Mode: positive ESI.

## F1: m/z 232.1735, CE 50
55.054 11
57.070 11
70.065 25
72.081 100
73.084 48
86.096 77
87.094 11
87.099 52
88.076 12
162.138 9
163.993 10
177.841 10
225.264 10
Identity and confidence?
Tentatively ValylIsoleucine, CCC(C)C(NC(=O)C(N)C(C)C)C(=O)O or a related isomer (C11H22N2O3, [M+H]+). Likely class: Carboxylic acids and derivatives. The selected precursor is its M+1 isotope peak. Confidence 0.51. Eluted at 1.6 min.

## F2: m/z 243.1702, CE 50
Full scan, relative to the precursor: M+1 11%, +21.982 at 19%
55.054 7 C4H7+
56.050 8 C3H6N+
70.065 8 C4H8N+
84.044 70 C4H6NO+
84.081 18 C5H10N+
86.096 68 C5H12N+
93.070 13 C7H9+
98.060 15 C5H8NO+
98.096 56 C6H12N+
103.054 12 C8H7+
121.065 100 C8H9O+
123.092 14 C7H11N2+
132.102 14 C6H14NO2+
197.129 8 C10H17N2O2+
Best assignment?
Tentative composition C12H23N2O3+. Confidence 0.53. Eluted at 1.6 min.

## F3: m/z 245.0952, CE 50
69.070 6 C5H9+
86.096 100 C5H12N+
Annotation?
Likely formula C10H16N2O3S ([M+H]+, ion C10H17N2O3S+). Likely class: Carboxylic acids and derivatives. Confidence 0.76. The spectrum may be mixed. Eluted at 1.6 min.
Candidates for C10H16N2O3S [M+H]+, with the chance of each: Cyclo(L-Pro-OMet), C[S+]([O-])CCC1NC(=O)C2CCCN2C1=O, p=15%; not listed, p=85%

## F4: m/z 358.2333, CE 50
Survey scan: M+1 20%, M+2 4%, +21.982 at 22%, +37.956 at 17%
56.049 17 C3H6N+
69.070 14 C5H9+
70.065 26 C4H8N+
72.081 43 C4H10N+
86.096 100 C5H12N+
100.076 26 C5H10NO+
112.112 30 C7H14N+
137.108 10 C8H13N2+
152.127 10
165.102 32 C9H13N2O+
169.133 34 C9H17N2O+
199.087 20
213.160 32 C11H21N2O2+
282.020 11
Best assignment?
Likely formula C17H31N3O5 ([M+H]+, ion C17H32N3O5+). Confidence 0.74. Eluted at 1.6 min.

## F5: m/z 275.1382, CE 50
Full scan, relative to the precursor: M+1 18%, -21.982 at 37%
55.054 7 C4H7+
70.065 100 C4H8N+
72.081 8 C4H10N+
82.065 22 C5H8N+
84.081 6 C5H10N+
86.097 13 C5H12N+
98.096 19 C6H12N+
120.081 11 C8H10N+
128.071 8 C6H10NO2+
132.081 10 C9H10N+
162.091 6 C10H12NO+
178.087 11 C10H12NO2+
229.135 9
275.141 6 C15H19N2O3+ precursor
What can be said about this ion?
Likely formula C15H18N2O3 ([M+H]+, ion C15H19N2O3+). Likely class: Carboxylic acids and derivatives. Confidence 0.85. Eluted at 1.7 min.

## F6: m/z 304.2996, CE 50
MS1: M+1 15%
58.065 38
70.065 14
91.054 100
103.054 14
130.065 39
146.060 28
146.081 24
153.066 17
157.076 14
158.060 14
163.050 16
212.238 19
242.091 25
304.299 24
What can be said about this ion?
[M]+ of C21H38N; probably Benzododecinium, CCCCCCCCCCCC[N+](C)(C)Cc1ccccc1 or a near isomer. Eluted at 1.7 min.

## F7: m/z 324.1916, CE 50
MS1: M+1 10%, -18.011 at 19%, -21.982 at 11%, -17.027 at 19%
53.046 19
56.049 42 C3H6N+
61.011 48
70.065 57 C4H8N+
72.081 22 C4H10N+
82.065 56 C5H8N+
86.096 25 C5H12N+
93.975 22
136.076 39 C8H10NO+
147.100 43
153.138 44 C9H17N2+
165.102 100 C9H13N2O+
181.134 87 C10H17N2O+
Annotation?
Tentative composition C16H26N3O4+. This scan alone may not settle the call. Confidence 0.72. Eluted at 1.5 min.

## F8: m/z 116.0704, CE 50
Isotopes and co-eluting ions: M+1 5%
70.065 100 C4H8N+
116.070 22 C5H10NO2+ precursor
Best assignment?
Likely formula C5H9NO2 ([M+H]+, ion C5H10NO2+). This scan alone may not settle the call. Confidence 0.80. Eluted at 1.6 min.
Candidates for C5H9NO2 [M+H]+, with the chance of each: Proline, O=C(O)C1CCCN1, p=33%; not listed, p=67%

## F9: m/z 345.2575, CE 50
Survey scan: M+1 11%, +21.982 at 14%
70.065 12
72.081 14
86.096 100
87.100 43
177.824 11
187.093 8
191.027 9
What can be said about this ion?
Tentatively Leu-Ile-Val, CCC(C)C(NC(=O)C(N)CC(C)C)C(=O)NC(C(=O)O)C(C)C or a related isomer (C17H33N3O4, [M+H]+). The selected precursor is its M+1 isotope peak. Confidence 0.51. Eluted at 1.5 min.

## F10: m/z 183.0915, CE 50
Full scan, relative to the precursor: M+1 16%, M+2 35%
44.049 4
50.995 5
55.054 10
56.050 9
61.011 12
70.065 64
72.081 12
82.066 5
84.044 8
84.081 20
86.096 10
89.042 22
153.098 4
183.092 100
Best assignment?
Tentative composition C12H11N2+. Eluted at 1.6 min.

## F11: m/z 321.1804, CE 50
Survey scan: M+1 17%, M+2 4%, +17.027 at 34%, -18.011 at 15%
69.070 21 C5H9+
86.097 45 C5H12N+
91.054 33 C7H7+
105.070 59 C8H9+
108.081 40 C7H10N+
117.070 40 C9H9+
119.073 38 C8H9N+•
120.081 39 C8H10N+
132.081 20 C9H10N+
134.096 18 C9H12N+
144.081 100 C10H10N+
162.090 69 C10H12NO+
188.143 65 C13H18N+
208.097 21 C11H14NO3+
What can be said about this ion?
Likely formula C17H24N2O4 ([M+H]+, ion C17H25N2O4+). Likely class: Carboxylic acids and derivatives. Confidence 0.77. Eluted at 1.6 min.

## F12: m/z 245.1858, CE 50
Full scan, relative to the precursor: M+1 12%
69.070 6 C5H9+
86.096 100 C5H12N+
181.097 12
Which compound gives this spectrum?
Tentatively H-Leu-Ile-OH, CCC(C)C(NC(=O)C(N)CC(C)C)C(=O)O or a related isomer (C12H24N2O3, [M+H]+). Likely class: Carboxylic acids and derivatives. Confidence 0.57. Eluted at 1.7 min.

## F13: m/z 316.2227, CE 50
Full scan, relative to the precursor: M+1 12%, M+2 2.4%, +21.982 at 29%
55.054 9 C4H7+
72.081 100 C4H10N+
86.096 8 C5H12N+
171.149 14 C9H19N2O+
Best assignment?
[M+H]+ of C15H29N3O4; probably CC(C)C(N)C(=O)NC(C(=O)NC(C(=O)O)C(C)C)C(C)C or a near isomer. Likely class: Polypeptides. Confidence 0.77. Eluted at 1.6 min.
Candidates for C15H29N3O4 [M+H]+, with the chance of each: CC(C)C(N)C(=O)NC(C(=O)NC(C(=O)O)C(C)C)C(C)C, p=77%; not listed, p=23%

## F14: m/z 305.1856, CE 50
55.898 8
56.049 17 C3H6N+
58.065 48 C3H8N+
70.065 22 C4H8N+
86.097 10 C5H12N+
91.054 100 C7H7+
92.057 49
112.076 13 C6H10NO+
112.112 31 C7H14N+
146.081 9 C6H12NO3+
146.096 23 C10H12N+
192.101 12 C11H14NO2+
213.241 26
237.215 7
Annotation?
Tentative composition C17H25N2O3+. This scan alone may not settle the call. Confidence 0.76. The spectrum may be mixed. Eluted at 1.6 min.
Candidates, with the chance of each: Ethylaminobenzylmethylcarbonyl group, CCCCC(C(=O)O)N1CCNC(Cc2ccccc2)C1=O as [M+H]+, p=16%; CC(C)CC(NCCNC(Cc1ccccc1)C(=O)O)C(=O)O as [M+H-H2O]+ (in silico), p=3%; not listed, p=81%

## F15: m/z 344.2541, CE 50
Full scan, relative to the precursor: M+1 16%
69.070 7 C5H9+
70.065 5 C4H8N+
72.081 10 C4H10N+
86.096 100 C5H12N+
199.180 8 C11H23N2O+
Identity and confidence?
Tentatively Leu-Ile-Val, CCC(C)C(NC(=O)C(N)CC(C)C)C(=O)NC(C(=O)O)C(C)C or a related isomer (C17H33N3O4, [M+H]+). Confidence 0.52. Eluted at 1.7 min.
Candidates for C17H33N3O4 [M+H]+, with the chance of each: Ile-Ile-Val, CCC(C)C(N)C(=O)NC(C(=O)NC(C(=O)O)C(C)C)C(C)CC, p=18%; Leu-Ile-Val, CCC(C)C(NC(=O)C(N)CC(C)C)C(=O)NC(C(=O)O)C(C)C, p=7%; Ile-Leu-Val, CCC(C)C(N)C(=O)NC(CC(C)C)C(=O)NC(C(=O)O)C(C)C, p=7%; Leu-Leu-Val, CC(C)CC(N)C(=O)NC(CC(C)C)C(=O)NC(C(=O)O)C(C)C, p=5%; not listed, p=63%

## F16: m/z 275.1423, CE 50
54.034 5 C3H4N+
55.054 12 C4H7+
56.049 5 C3H6N+
61.010 5 C2H5S+
70.065 100 C4H8N+
82.065 27 C5H8N+
91.054 7 C7H7+
98.096 45 C6H12N+
120.081 11 C8H10N+
132.081 7 C9H10N+
138.079 5
178.086 6 C10H12NO2+
201.138 4
229.134 12
Identity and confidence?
Likely formula C12H22N2O3S ([M+H]+, ion C12H23N2O3S+). This scan alone may not settle the call. Confidence 0.73. The spectrum may be mixed. Eluted at 1.7 min.

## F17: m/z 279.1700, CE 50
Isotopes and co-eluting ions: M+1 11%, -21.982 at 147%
86.096 27 C5H12N+
103.054 8 C8H7+
120.081 100 C8H10N+
Best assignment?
Tentatively H-Phe-Leu-OH, CC(C)CC(NC(=O)C(N)Cc1ccccc1)C(=O)O or a related isomer (C15H22N2O3, [M+H]+). Likely class: Carboxylic acids and derivatives. Confidence 0.54. Eluted at 1.6 min.

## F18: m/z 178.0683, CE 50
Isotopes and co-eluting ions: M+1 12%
48.001 7
64.045 7
91.054 12 C7H7+
132.081 20 C9H10N+
178.068 100 C10H12NS+ precursor
What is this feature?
Likely formula C10H11NS ([M+H]+, ion C10H12NS+). Confidence 0.76. Eluted at 1.7 min.
Candidates for C10H11NS [M+H]+, with the chance of each: 3-Phenylpropyl isothiocyanate, S=C=NCCCc1ccccc1, p=32%; 2,5-dimethyl-4H-3,1-benzothiazine, CC1=Nc2cccc(C)c2CS1, p=4%; 2,6-dimethyl-4H-3,1-benzothiazine, CC1=Nc2ccc(C)cc2CS1, p=4%; not listed, p=60%

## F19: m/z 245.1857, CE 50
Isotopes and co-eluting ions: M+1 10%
69.070 6 C5H9+
86.096 100 C5H12N+
What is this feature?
Tentatively H-Leu-Ile-OH, CCC(C)C(NC(=O)C(N)CC(C)C)C(=O)O or a related isomer (C12H24N2O3, [M+H]+). Likely class: Carboxylic acids and derivatives. Confidence 0.57. Eluted at 1.6 min.

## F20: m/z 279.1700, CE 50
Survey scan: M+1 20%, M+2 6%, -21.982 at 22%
86.096 29 C5H12N+
103.054 9 C8H7+
120.081 100 C8H10N+
166.048 5
What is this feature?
Tentatively H-Phe-Leu-OH, CC(C)CC(NC(=O)C(N)Cc1ccccc1)C(=O)O or a related isomer (C15H22N2O3, [M+H]+). Confidence 0.54. Eluted at 1.7 min.

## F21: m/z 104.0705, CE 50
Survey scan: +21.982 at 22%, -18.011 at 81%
56.005 6
56.049 100 C3H6N+
57.034 10 C3H5O+
58.065 13 C3H8N+
61.011 90
104.070 11 C4H10NO2+ precursor
Which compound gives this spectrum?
Likely formula C4H9NO2 ([M+H]+, ion C4H10NO2+). Confidence 0.86. Eluted at 1.6 min.
Candidates for C4H9NO2 [M+H]+, with the chance of each: (3-aminooxetan-3-yl)methanol, NC1(CO)COC1, p=11%; not listed, p=89%

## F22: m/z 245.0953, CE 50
69.070 6 C5H9+
86.096 100 C5H12N+
181.097 5 C9H13N2O2+
Identity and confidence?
Likely formula C10H16N2O3S ([M+H]+, ion C10H17N2O3S+). Confidence 0.76. The spectrum may be mixed. Eluted at 1.7 min.
Candidates for C10H16N2O3S [M+H]+, with the chance of each: Cyclo(L-Pro-OMet), C[S+]([O-])CCC1NC(=O)C2CCCN2C1=O, p=15%; not listed, p=85%

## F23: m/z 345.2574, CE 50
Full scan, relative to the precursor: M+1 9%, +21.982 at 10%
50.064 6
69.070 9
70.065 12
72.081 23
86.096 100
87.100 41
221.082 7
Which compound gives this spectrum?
Tentatively Leu-Ile-Val, CCC(C)C(NC(=O)C(N)CC(C)C)C(=O)NC(C(=O)O)C(C)C or a related isomer (C17H33N3O4, [M+H]+). The selected precursor is its M+1 isotope peak. Confidence 0.51. Eluted at 1.6 min.

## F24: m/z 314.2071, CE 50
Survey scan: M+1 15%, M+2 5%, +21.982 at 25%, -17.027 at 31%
70.065 100 C4H8N+
72.081 15 C4H10N+
98.096 5 C6H12N+
169.133 21 C9H17N2O+
Which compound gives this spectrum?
Tentatively Pro-Val-Val, CC(C)C(NC(=O)C(NC(=O)C1CCCN1)C(C)C)C(=O)O or a related isomer (C15H27N3O4, [M+H]+). Confidence 0.66. Eluted at 1.6 min.
Candidates for C15H27N3O4 [M+H]+, with the chance of each: Pro-Val-Val, CC(C)C(NC(=O)C(NC(=O)C1CCCN1)C(C)C)C(=O)O, p=66%; not listed, p=34%

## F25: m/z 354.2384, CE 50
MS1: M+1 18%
69.070 17 C5H9+
70.065 100 C4H8N+
71.068 15
86.096 34 C5H12N+
96.081 93 C6H10N+
97.084 50
98.096 71 C6H12N+
99.100 26
112.112 17 C7H14N+
167.154 13 C10H19N2+
168.158 16
195.149 18 C11H19N2O+
196.153 23
258.189 14
Best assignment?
Likely formula C18H31N3O4 ([M+H]+, ion C18H32N3O4+). Confidence 0.86. Eluted at 1.6 min.

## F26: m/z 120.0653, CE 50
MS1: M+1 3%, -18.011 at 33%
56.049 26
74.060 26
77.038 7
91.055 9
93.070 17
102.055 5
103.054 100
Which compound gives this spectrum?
Composition C4H10NO3+; not identified further. Eluted at 1.6 min.

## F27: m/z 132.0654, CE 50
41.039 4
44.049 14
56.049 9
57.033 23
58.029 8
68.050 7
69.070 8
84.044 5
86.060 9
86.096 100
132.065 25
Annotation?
Composition C5H10NO3+; not identified further. Some main peaks are unassigned, so the spectrum may be mixed. The spectrum may be mixed. Eluted at 1.6 min.

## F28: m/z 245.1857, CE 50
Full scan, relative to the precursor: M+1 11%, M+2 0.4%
69.070 6 C5H9+
86.096 100 C5H12N+
What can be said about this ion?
Tentatively H-Leu-Ile-OH, CCC(C)C(NC(=O)C(N)CC(C)C)C(=O)O or a related isomer (C12H24N2O3, [M+H]+). Likely class: Carboxylic acids and derivatives. Confidence 0.58. Eluted at 1.6 min.

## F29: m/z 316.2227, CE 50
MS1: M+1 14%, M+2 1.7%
55.054 11 C4H7+
70.065 4 C4H8N+
72.081 100 C4H10N+
86.097 13 C5H12N+
146.060 4 C9H8NO+
171.149 13 C9H19N2O+
Which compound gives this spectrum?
[M+H]+ of C15H29N3O4; probably CC(C)C(N)C(=O)NC(C(=O)NC(C(=O)O)C(C)C)C(C)C or a near isomer. Likely class: Polypeptides. Confidence 0.76. Eluted at 1.7 min.
Candidates for C15H29N3O4 [M+H]+, with the chance of each: CC(C)C(N)C(=O)NC(C(=O)NC(C(=O)O)C(C)C)C(C)C, p=76%; not listed, p=24%

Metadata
Organism: Escherichia coli
Instrument: Thermo Orbitrap Exploris 240
Time: 4 h
Dose: 4x MIC
Strain: clinical isolate
Material: culture supernatant
Title: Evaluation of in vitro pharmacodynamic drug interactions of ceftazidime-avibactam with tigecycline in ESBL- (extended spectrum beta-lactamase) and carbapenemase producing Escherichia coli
